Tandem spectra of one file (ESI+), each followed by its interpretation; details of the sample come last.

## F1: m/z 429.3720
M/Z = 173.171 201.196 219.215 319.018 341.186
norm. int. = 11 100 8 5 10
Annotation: Ion formula probably C29H49O2+. A better scan would help confirm this. Observed at 3017 s.

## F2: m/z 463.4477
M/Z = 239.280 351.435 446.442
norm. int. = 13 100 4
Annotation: Ion formula probably C27H55N6+. A better scan would help confirm this. Much of the strong signal is not assigned to this ion. Observed at 2996 s.

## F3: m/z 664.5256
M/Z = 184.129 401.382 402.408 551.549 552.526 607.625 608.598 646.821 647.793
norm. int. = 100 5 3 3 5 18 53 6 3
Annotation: Ion formula probably C36H75NO7P+. A better scan would help confirm this. Much of the strong signal is not assigned to this ion. Observed at 3036 s.

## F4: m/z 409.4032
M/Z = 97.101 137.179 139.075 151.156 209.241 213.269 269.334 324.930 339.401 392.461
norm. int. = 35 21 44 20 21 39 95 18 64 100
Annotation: Composition C27H53O2+; not identified further. A better scan would help confirm this. Much of the strong signal is not assigned to this ion. Observed at 3052 s.

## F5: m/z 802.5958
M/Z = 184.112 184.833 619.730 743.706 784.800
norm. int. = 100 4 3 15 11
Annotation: Tentatively the lipid PC 36:2;O (C44H84NO9P, [M+H]+). A better scan would help confirm this. Observed at 3033 s.
Peaks:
- 184.112: C13H14N+

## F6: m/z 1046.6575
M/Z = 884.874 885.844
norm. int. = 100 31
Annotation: Ion formula probably C52H97NNaO18+. A better scan would help confirm this. Observed at 3022 s.

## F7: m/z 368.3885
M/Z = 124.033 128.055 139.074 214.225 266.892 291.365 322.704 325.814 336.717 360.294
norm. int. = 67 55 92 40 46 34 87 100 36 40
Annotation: Ion formula probably C24H50NO+. A better scan would help confirm this. Much of the strong signal is not assigned to this ion. Observed at 3018 s.

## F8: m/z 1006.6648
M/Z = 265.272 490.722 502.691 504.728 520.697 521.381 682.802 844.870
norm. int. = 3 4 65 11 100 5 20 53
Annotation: Composition C52H96NO17+; not identified further. A better scan would help confirm this. Much of the strong signal is not assigned to this ion. Observed at 3016 s.

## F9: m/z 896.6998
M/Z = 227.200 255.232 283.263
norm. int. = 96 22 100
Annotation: [M+NH4]+ of C48H94O13; a weak lead is CCCCCCCCCCCCCCCC(=O)OCCOCCOCCOCCOCCOCCOCCOCCOCCOCCOC(=O)CCCCCCCCCCC or something close to it. Likely class: Glycerolipids. Observed at 3028 s.
Peaks:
- 283.263: C18H35O2+
- 255.232: C16H31O2+
- 227.200: C14H27O2+
Candidates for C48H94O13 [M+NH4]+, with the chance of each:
- CCCCCCCCCCCCCCCC(=O)OCCOCCOCCOCCOCCOCCOCCOCCOCCOCCOC(=O)CCCCCCCCCCC: 0.59
- something else: 0.41

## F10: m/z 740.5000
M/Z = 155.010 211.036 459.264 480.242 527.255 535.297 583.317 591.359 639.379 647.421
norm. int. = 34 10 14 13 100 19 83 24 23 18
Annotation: Not annotated. Observed at 3001 s.

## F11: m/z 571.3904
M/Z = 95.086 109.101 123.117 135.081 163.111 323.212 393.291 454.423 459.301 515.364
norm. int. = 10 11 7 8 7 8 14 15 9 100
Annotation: Low-mass fragments fit 135.081 C9H11O+, 123.117 C9H15+, 109.101 C8H13+, 95.086 C7H11+. Observed at 3056 s.

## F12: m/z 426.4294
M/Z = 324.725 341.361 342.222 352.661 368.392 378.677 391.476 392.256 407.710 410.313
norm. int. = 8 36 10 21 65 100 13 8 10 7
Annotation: Composition C27H56NO2+; not identified further. A better scan would help confirm this. Much of the strong signal is not assigned to this ion. Observed at 3009 s.

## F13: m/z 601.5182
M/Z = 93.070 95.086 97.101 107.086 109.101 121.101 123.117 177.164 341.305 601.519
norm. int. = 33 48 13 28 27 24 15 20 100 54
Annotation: Ion formula probably C39H69O4+. Observed at 3019 s.
Peaks:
- 601.519: C39H69O4+ (precursor)
- 341.305: C21H41O3+
- 177.164: C13H21+
- 123.117: C9H15+
- 121.101: C9H13+
- 109.101: C8H13+
- 107.086: C8H11+
- 97.101: C7H13+
- 95.086: C7H11+
- 93.070: C7H9+

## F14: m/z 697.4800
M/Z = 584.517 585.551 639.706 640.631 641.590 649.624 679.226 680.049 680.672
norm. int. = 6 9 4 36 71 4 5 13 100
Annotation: Ion formula probably C37H71NaO8P+. This ion alone may not settle the call. Much of the strong signal is not assigned to this ion. Observed at 2997 s.

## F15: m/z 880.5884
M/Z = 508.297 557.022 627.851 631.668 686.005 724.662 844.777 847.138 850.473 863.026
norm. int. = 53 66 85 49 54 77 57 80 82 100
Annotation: Ion formula probably C45H87NO13P+. Much of the strong signal is not assigned to this ion. Observed at 3058 s.

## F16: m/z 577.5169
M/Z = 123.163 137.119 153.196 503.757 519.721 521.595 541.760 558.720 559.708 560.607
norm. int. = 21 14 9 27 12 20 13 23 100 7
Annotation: Composition C37H69O4+; not identified further. A better scan would help confirm this. Observed at 3043 s.

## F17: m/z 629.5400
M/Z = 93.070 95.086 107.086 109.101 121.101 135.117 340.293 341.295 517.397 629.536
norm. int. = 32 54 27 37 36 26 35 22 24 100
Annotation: Ion formula probably C41H71O4+. Observed at 3033 s.

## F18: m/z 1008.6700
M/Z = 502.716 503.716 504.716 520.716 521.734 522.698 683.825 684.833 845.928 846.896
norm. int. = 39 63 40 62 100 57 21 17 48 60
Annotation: Ion formula probably C52H96NO17+. The selected precursor is its M+2 isotope peak. Observed at 3025 s.

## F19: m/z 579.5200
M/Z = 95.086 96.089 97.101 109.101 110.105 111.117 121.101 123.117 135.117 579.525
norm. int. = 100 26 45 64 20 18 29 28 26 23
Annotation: Low-mass fragments fit 135.117 C10H15+, 123.117 C9H15+, 121.101 C9H13+, 111.117 C8H15+, 109.101 C8H13+, 97.101 C7H13+, 95.086 C7H11+. Observed at 3059 s.

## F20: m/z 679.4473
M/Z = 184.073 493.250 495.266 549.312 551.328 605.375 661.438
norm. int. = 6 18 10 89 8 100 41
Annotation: Precursor loses H2O to 661.438. Tentative formulas, best first: C42H64O5P+, score 0.25. Observed at 3062 s.

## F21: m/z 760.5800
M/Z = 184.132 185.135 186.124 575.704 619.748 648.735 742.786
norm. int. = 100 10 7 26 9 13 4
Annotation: Ion formula probably C42H83NO8P+. A better scan would help confirm this. Observed at 3041 s.
Peaks:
- 184.132: C10H18NO2+

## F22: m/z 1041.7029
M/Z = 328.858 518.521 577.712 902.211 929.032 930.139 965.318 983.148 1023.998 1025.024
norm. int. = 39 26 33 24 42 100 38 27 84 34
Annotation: Ion formula probably C52H101N2O18+. This ion alone may not settle the call. Much of the strong signal is not assigned to this ion. Observed at 3020 s.

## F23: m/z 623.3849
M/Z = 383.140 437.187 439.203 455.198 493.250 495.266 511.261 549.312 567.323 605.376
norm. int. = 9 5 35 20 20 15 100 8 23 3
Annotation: Precursor loses C4H8 to 567.323. Tentative formulas, best first: C45H51O2+, score 0.38; C38H56O5P+, score 0.27. Observed at 3004 s.

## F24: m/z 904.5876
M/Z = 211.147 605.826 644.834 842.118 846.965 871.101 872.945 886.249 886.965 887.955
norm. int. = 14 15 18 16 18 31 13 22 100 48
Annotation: Ion formula probably C47H87NO13P+. Much of the strong signal is not assigned to this ion. Observed at 3023 s.

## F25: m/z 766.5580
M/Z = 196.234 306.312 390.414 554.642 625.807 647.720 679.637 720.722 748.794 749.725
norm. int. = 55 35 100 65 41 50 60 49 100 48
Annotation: Ion formula probably C40H81NO10P+. Much of the strong signal is not assigned to this ion. Observed at 3061 s.

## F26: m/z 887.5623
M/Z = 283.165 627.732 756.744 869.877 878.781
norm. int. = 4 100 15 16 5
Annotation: Ion formula probably C47H84O13P+. A better scan would help confirm this. Much of the strong signal is not assigned to this ion. Observed at 3027 s.

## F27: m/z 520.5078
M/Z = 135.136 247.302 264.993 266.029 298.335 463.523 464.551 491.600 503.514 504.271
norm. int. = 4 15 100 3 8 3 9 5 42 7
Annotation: Composition C34H66NO2+; not identified further. A better scan would help confirm this. Much of the strong signal is not assigned to this ion. Observed at 3021 s.

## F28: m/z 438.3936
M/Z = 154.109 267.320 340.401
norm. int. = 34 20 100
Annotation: Ion formula probably C27H52NO3+. Much of the strong signal is not assigned to this ion. Observed at 3021 s.

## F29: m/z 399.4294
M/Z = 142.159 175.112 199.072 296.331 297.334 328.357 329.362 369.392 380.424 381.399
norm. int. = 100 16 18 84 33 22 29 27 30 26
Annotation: Low-mass fragments fit 142.159 C9H20N+. Observed at 3045 s.

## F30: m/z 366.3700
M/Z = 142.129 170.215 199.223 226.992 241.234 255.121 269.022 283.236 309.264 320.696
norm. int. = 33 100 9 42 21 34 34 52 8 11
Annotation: Ion formula probably C24H48NO+. A better scan would help confirm this. Much of the strong signal is not assigned to this ion. Observed at 3060 s.

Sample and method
Species: Homo sapiens
Instrument: LTQ Orbitrap Velos
This injection: material: primary human airway epithelial cells; time: 36 h; method: lipidomics LC-MS/MS positive mode, HSS T3 column, LTQ Orbitrap Velos; treatment: icMERS-CoV infection
Dataset: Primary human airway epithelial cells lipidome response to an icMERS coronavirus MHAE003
